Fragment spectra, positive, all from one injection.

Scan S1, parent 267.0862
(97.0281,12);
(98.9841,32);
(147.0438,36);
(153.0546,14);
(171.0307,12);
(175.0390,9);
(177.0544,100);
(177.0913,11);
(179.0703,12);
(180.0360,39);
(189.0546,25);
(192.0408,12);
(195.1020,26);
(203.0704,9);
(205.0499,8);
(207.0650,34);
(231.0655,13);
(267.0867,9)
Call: Best ion formula, uncertain: C13H15O6+. It comes off at 124 s.
Annotated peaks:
- 267.0867 C13H15O6+ (precursor)
- 231.0655 C13H11O4+ (loss of 2 H2O)
- 207.0650 C11H11O4+ (loss of C2H4O2)
- 205.0499 C11H9O4+ (loss of C2H6O2)
- 203.0704 C12H11O3+ (loss of CH2O2 + H2O)
- 195.1020 C11H15O3+ (loss of C2O3)
- 192.0408 C10H8O4+•
- 189.0546 C11H9O3+ (loss of C2H6O3)
- 179.0703 C10H11O3+ (loss of C3H4O3)
- 177.0913 C11H13O2+ (loss of C2H2O4)
- 177.0544 C10H9O3+ (loss of C3H6O3)
- 175.0390 C10H7O3+ (loss of C3H8O3)
- 153.0546 C8H9O3+
- 147.0438 C9H7O2+
- 97.0281 C5H5O2+

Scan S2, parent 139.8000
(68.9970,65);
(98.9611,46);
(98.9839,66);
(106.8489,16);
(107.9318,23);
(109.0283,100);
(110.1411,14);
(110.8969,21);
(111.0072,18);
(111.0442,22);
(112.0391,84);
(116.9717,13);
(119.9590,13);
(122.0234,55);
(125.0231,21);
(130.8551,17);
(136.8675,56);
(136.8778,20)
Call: No formula scored well. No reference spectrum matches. It comes off at 124 s.

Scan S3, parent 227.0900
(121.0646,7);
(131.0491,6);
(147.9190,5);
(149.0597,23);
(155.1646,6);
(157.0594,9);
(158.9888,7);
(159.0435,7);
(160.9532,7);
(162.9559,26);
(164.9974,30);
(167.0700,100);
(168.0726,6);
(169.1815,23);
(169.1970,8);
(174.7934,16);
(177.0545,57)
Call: C11H15O5+; most likely C11H14O5 as [M+H]+. No structure assigned. A better scan would help confirm this. It comes off at 123 s.
Annotated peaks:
- 177.0545 C10H9O3+ (loss of CH6O2)
- 167.0700 C9H11O3+ (loss of C2H4O2)
- 159.0435 C10H7O2+ (loss of CH8O3)
- 149.0597 C9H9O2+ (loss of C2H6O3)
- 131.0491 C9H7O+ (loss of C2H8O4)
- 121.0646 C8H9O+

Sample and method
Organisms in the study include: Bacteria, Fungi
Mass spectrometer: Q Exactive Plus
Preparation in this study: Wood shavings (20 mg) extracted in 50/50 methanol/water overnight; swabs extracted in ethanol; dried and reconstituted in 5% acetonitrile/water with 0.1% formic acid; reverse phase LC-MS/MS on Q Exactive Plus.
Extract: 50% methanol soak
Material: wood shavings extract
Method: reverse phase LC-MS/MS, Q Exactive Plus
Dataset: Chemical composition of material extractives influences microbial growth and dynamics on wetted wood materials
